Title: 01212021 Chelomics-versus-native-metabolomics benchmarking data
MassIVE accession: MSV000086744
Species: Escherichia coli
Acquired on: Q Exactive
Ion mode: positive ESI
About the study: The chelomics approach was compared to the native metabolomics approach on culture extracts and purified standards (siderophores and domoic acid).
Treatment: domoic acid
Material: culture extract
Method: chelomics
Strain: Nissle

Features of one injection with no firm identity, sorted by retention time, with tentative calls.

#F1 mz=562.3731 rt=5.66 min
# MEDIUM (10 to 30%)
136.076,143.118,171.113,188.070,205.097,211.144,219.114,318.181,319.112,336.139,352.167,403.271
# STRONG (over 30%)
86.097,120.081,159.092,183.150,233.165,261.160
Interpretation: Fragments with one fitting formula: 171.113 C8H15N2O2+, 159.092 C10H11N2+, 143.118 C7H15N2O+, 136.076 C8H10NO+, 120.081 C8H10N+, 86.097 C5H12N+.

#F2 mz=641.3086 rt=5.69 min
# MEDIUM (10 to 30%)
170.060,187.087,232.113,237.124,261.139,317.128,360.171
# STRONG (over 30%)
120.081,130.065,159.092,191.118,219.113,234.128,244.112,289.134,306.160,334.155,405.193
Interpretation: Likely CC(NC(=O)C(Cc1ccccc1)NC(=O)C(C)NC(=O)C(Cc1ccccc1)NC(=O)C(N)Cc1c[nH]c2ccccc12)C(=O)O or a close isomer (C35H40N6O6, [M+H]+).
Candidates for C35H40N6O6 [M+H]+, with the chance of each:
- 0.72 CC(NC(=O)C(Cc1ccccc1)NC(=O)C(C)NC(=O)C(Cc1ccccc1)NC(=O)C(N)Cc1c[nH]c2ccccc12)C(=O)O
- 0.28 not listed
Peak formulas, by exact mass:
- m/z 405.193 C23H25N4O3+
- m/z 360.171 C22H22N3O2+
- m/z 334.155 C20H20N3O2+
- m/z 317.128 C20H17N2O2+
- m/z 306.160 C19H20N3O+
- m/z 289.134 C19H17N2O+
- m/z 261.139 C18H17N2+
- m/z 244.112 C18H14N+
- m/z 237.124 C12H17N2O3+
- m/z 234.128 C17H16N+
- m/z 232.113 C17H14N+
- m/z 219.113 C12H15N2O2+
- m/z 191.118 C11H15N2O+
- m/z 187.087 C11H11N2O+
- m/z 170.060 C11H8NO+
- m/z 159.092 C10H11N2+
- m/z 130.065 C9H8N+
- m/z 120.081 C8H10N+

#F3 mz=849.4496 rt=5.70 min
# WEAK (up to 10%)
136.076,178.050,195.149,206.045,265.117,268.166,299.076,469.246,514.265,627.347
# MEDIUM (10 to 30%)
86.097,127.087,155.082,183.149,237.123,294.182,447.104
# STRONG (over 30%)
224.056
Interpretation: C43H61N8O10+; most likely C43H60N8O10 as [M+H]+. No structure assigned. Likely class: Polypeptides.
Peak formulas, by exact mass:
- m/z 627.347 C27H47N8O9+
- m/z 299.076 C13H15O8+
- m/z 294.182 C15H24N3O3+
- m/z 268.166 C13H22N3O3+
- m/z 237.123 C12H17N2O3+
- m/z 224.056 C10H10NO5+
- m/z 206.045 C10H8NO4+
- m/z 195.149 C11H19N2O+
- m/z 183.149 C10H19N2O+
- m/z 178.050 C9H8NO3+
- m/z 155.082 C7H11N2O2+
- m/z 136.076 C8H10NO+
- m/z 127.087 C6H11N2O+
- m/z 86.097 C5H12N+

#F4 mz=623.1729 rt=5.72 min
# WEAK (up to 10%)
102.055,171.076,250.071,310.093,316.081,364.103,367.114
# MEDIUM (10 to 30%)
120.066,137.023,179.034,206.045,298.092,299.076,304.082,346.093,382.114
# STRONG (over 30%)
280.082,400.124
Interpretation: Fragments with one fitting formula: 171.076 C7H11N2O3+, 120.066 C4H10NO3+, 102.055 C4H8NO2+. Candidate ion formulas, none certain: C27H31N2O15+, score 0.20.

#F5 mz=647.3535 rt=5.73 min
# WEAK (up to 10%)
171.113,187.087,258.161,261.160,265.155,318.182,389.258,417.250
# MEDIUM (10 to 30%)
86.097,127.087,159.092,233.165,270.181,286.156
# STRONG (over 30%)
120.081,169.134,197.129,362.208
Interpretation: Fragments with one fitting formula: 171.113 C8H15N2O2+, 159.092 C10H11N2+, 120.081 C8H10N+, 86.097 C5H12N+.

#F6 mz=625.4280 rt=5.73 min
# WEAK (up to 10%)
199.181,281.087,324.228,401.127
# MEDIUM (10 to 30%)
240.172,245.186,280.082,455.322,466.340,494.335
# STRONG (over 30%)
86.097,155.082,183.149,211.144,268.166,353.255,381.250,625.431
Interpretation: Best ion formula, uncertain: C31H57N6O7+. This scan alone may not settle the call.
Peak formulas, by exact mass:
- m/z 625.431 C31H57N6O7+ (precursor)
- m/z 494.335 C25H44N5O5+ loss of C6H13NO2
- m/z 466.340 C24H44N5O4+ loss of C7H13NO3
- m/z 455.322 C23H43N4O5+ loss of C8H14N2O2
- m/z 381.250 C19H33N4O4+
- m/z 324.228 C17H30N3O3+
- m/z 280.082 C13H14NO6+
- m/z 268.166 C13H22N3O3+
- m/z 245.186 C12H25N2O3+
- m/z 240.172 C12H22N3O2+
- m/z 211.144 C11H19N2O2+
- m/z 199.181 C11H23N2O+
- m/z 183.149 C10H19N2O+
- m/z 155.082 C7H11N2O2+
- m/z 86.097 C5H12N+

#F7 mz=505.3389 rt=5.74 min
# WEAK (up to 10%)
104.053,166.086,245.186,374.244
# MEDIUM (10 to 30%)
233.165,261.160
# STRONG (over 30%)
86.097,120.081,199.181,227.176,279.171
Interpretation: [M+H]+ of C27H44N4O5; a weak lead is CC(C)CC(N)C(=O)NC(CC(C)C)C(=O)NC(CC(C)C)C(=O)NC(Cc1ccccc1)C(=O)O or something close to it. Likely class: Polypeptides.
Candidates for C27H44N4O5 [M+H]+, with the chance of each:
- 0.16 CC(C)CC(N)C(=O)NC(CC(C)C)C(=O)NC(CC(C)C)C(=O)NC(Cc1ccccc1)C(=O)O
- 0.06 CCC(C)C(N)C(=O)NC(C(=O)NC(C(=O)NC(Cc1ccccc1)C(=O)O)C(C)CC)C(C)CC
- 0.78 not listed
Peak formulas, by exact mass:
- m/z 374.244 C21H32N3O3+ loss of C6H13NO2
- m/z 279.171 C15H23N2O3+
- m/z 261.160 C15H21N2O2+
- m/z 245.186 C12H25N2O3+
- m/z 233.165 C14H21N2O+
- m/z 227.176 C12H23N2O2+
- m/z 199.181 C11H23N2O+
- m/z 166.086 C9H12NO2+
- m/z 120.081 C8H10N+
- m/z 86.097 C5H12N+

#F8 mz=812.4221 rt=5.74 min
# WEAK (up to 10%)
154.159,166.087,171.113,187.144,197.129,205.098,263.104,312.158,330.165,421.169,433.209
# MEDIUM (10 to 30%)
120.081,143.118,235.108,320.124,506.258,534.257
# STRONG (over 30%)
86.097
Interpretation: Fragments with one fitting formula: 171.113 C8H15N2O2+, 166.087 C9H12NO2+, 154.159 C10H20N+, 143.118 C7H15N2O+, 120.081 C8H10N+, 86.097 C5H12N+.

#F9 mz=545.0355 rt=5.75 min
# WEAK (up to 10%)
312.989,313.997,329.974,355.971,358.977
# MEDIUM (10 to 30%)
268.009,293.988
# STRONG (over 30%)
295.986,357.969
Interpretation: Likely inorganic or metal-containing ion.

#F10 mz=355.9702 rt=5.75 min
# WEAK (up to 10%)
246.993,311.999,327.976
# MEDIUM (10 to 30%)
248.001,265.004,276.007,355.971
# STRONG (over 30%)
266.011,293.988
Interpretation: Reads as iron adduct ion (FeC11H10NO9+).

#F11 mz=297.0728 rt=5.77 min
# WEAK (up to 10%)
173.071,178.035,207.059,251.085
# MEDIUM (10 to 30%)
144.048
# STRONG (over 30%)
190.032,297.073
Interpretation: [M+H]+ of C13H16N2O2S2, probably OCC1CSC(C2CSC(c3ccccc3O)=N2)N1. Likely class: Phenols.
Candidates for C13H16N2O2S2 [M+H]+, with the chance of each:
- 0.78 OCC1CSC(C2CSC(c3ccccc3O)=N2)N1
- 0.22 not listed
Peak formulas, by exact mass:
- m/z 297.073 C13H17N2O2S2+ (precursor)
- m/z 251.085 C12H15N2O2S+ loss of CH2S
- m/z 207.059 C10H11N2OS+ loss of C3H6OS
- m/z 190.032 C10H8NOS+ loss of C3H9NOS
- m/z 178.035 C6H12NOS2+ loss of C7H5NO
- m/z 173.071 C10H9N2O+ loss of C3H8OS2
- m/z 144.048 C6H10NOS+ loss of C7H7NOS

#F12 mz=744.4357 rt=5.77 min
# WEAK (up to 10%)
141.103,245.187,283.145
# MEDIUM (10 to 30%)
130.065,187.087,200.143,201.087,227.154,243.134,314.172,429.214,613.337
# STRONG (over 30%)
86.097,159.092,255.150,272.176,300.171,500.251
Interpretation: Fragments with one fitting formula: 159.092 C10H11N2+, 141.103 C7H13N2O+, 130.065 C9H8N+, 86.097 C5H12N+.

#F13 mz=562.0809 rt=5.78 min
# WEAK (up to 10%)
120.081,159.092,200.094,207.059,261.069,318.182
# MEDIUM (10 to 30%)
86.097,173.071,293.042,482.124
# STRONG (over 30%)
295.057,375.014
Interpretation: Mass differences fit SO3 to 482.124. Fragments with one fitting formula: 120.081 C8H10N+, 86.097 C5H12N+.

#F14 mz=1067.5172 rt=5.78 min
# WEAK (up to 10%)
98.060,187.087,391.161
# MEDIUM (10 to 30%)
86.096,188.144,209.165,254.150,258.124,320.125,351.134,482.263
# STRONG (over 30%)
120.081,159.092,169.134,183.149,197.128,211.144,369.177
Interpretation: Fragments with one fitting formula: 169.134 C9H17N2O+, 159.092 C10H11N2+, 120.081 C8H10N+, 98.060 C5H8NO+, 86.096 C5H12N+.

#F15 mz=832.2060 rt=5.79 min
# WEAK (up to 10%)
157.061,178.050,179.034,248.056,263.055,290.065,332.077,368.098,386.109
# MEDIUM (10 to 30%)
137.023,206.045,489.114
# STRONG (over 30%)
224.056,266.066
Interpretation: C36H38N3O20+; most likely C36H37N3O20 as [M+H]+. No structure assigned.
Candidates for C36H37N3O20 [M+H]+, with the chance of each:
- 0.10 monoglucosyl-enterobactin, O=C(NC1COC(=O)C(NC(=O)c2cccc(O)c2O)COC(=O)C(NC(=O)c2cc(C3OC(CO)C(O)C(O)C3O)cc(O)c2O)COC1=O)c1cccc(O)c1O
- 0.90 not listed
Peak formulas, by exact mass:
- m/z 489.114 C22H21N2O11+
- m/z 386.109 C16H20NO10+
- m/z 368.098 C16H18NO9+
- m/z 332.077 C16H14NO7+
- m/z 290.065 C14H12NO6+
- m/z 266.066 C12H12NO6+
- m/z 263.055 C13H11O6+
- m/z 248.056 C12H10NO5+
- m/z 224.056 C10H10NO5+
- m/z 206.045 C10H8NO4+
- m/z 179.034 C9H7O4+
- m/z 178.050 C9H8NO3+
- m/z 157.061 C6H9N2O3+
- m/z 137.023 C7H5O3+

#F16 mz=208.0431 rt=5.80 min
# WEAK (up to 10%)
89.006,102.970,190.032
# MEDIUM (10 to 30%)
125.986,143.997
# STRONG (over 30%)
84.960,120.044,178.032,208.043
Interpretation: C10H10NO2S+; most likely C10H9NO2S as [M+H]+. No structure assigned.

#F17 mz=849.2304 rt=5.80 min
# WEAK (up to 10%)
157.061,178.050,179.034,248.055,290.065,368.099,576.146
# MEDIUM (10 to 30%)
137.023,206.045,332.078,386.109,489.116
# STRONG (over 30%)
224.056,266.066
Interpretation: Best ion formula, uncertain: C36H41N4O20+.
Candidates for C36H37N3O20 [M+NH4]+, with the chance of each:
- 0.18 monoglucosyl-enterobactin, O=C(NC1COC(=O)C(NC(=O)c2cccc(O)c2O)COC(=O)C(NC(=O)c2cc(C3OC(CO)C(O)C(O)C3O)cc(O)c2O)COC1=O)c1cccc(O)c1O
- 0.82 not listed
Peak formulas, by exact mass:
- m/z 576.146 C25H26N3O13+
- m/z 386.109 C16H20NO10+
- m/z 368.099 C16H18NO9+
- m/z 332.078 C16H14NO7+
- m/z 290.065 C14H12NO6+
- m/z 266.066 C12H12NO6+
- m/z 248.055 C12H10NO5+
- m/z 224.056 C10H10NO5+
- m/z 206.045 C10H8NO4+
- m/z 179.034 C9H7O4+
- m/z 178.050 C9H8NO3+
- m/z 157.061 C6H9N2O3+
- m/z 137.023 C7H5O3+

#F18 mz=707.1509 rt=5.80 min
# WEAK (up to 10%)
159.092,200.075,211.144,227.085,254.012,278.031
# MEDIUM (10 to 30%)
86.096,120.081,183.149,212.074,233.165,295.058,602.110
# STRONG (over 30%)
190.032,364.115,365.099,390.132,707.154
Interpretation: Fragments with one fitting formula: 159.092 C10H11N2+, 120.081 C8H10N+, 86.096 C5H12N+.

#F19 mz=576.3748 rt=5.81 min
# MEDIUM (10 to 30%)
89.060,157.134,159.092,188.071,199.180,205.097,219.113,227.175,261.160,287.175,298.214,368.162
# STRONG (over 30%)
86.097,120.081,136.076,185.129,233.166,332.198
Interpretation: Fragments with one fitting formula: 159.092 C10H11N2+, 157.134 C8H17N2O+, 136.076 C8H10NO+, 120.081 C8H10N+, 89.060 C4H9O2+, 86.097 C5H12N+.

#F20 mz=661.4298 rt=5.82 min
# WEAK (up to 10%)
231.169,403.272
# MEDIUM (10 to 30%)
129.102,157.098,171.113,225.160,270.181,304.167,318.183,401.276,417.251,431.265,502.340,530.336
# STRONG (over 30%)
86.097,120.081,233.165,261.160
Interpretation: Fragments with one fitting formula: 157.098 C7H13N2O2+, 120.081 C8H10N+, 86.097 C5H12N+.

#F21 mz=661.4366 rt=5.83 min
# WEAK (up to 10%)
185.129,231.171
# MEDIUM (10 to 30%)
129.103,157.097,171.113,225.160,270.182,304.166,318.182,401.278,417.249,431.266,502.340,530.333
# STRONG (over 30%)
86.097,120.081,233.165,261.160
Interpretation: Fragments with one fitting formula: 171.113 C8H15N2O2+, 129.103 C6H13N2O+, 120.081 C8H10N+, 86.097 C5H12N+.

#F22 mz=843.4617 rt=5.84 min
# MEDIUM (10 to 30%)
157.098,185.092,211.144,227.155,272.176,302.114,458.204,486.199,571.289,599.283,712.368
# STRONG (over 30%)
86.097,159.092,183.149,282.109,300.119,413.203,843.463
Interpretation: C41H63N8O11+; most likely C41H62N8O11 as [M+H]+. No structure assigned.
Peak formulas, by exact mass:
- m/z 843.463 C41H63N8O11+ (precursor)
- m/z 272.176 C16H22N3O+
- m/z 227.155 C15H19N2+
- m/z 211.144 C11H19N2O2+
- m/z 185.092 C8H13N2O3+
- m/z 183.149 C10H19N2O+
- m/z 159.092 C10H11N2+
- m/z 157.098 C7H13N2O2+
- m/z 86.097 C5H12N+

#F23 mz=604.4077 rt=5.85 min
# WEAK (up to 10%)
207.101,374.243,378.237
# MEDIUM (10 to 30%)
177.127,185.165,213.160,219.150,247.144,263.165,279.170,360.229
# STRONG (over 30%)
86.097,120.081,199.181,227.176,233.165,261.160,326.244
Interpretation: [M+H]+ of C32H53N5O6; a weak lead is CC(C)CC(N)C(=O)NC(CC(C)C)C(=O)NC(C(=O)NC(CC(C)C)C(=O)NC(Cc1ccccc1)C(=O)O)C(C)C or something close to it. Likely class: Polypeptides.
Peak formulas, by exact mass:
- m/z 378.237 C15H32N5O6+
- m/z 374.243 C21H32N3O3+
- m/z 360.229 C20H30N3O3+
- m/z 326.244 C17H32N3O3+
- m/z 279.170 C15H23N2O3+
- m/z 261.160 C15H21N2O2+
- m/z 247.144 C14H19N2O2+
- m/z 233.165 C14H21N2O+
- m/z 227.176 C12H23N2O2+
- m/z 219.150 C13H19N2O+
- m/z 213.160 C11H21N2O2+
- m/z 207.101 C12H15O3+
- m/z 199.181 C11H23N2O+
- m/z 185.165 C10H21N2O+
- m/z 177.127 C12H17O+
- m/z 120.081 C8H10N+
- m/z 86.097 C5H12N+

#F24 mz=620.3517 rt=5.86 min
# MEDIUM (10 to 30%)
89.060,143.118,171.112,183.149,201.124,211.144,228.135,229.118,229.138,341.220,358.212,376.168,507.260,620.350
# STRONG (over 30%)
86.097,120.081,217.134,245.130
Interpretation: Fragments with one fitting formula: 120.081 C8H10N+, 89.060 C4H9O2+, 86.097 C5H12N+.

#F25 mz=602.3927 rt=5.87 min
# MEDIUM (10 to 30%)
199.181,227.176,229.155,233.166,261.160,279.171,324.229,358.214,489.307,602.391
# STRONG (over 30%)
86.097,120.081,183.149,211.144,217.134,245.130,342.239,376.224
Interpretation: C32H52N5O6+; most likely C32H51N5O6 as [M+H]+. No structure assigned.
Peak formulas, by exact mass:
- m/z 602.391 C32H52N5O6+ (precursor)
- m/z 489.307 C26H41N4O5+ loss of C6H11NO
- m/z 376.224 C20H30N3O4+
- m/z 342.239 C17H32N3O4+
- m/z 324.229 C17H30N3O3+
- m/z 279.171 C15H23N2O3+
- m/z 261.160 C15H21N2O2+
- m/z 245.130 C14H17N2O2+
- m/z 233.166 C14H21N2O+
- m/z 229.155 C11H21N2O3+
- m/z 227.176 C12H23N2O2+
- m/z 217.134 C13H17N2O+
- m/z 211.144 C11H19N2O2+
- m/z 199.181 C11H23N2O+
- m/z 183.149 C10H19N2O+
- m/z 120.081 C8H10N+
- m/z 86.097 C5H12N+
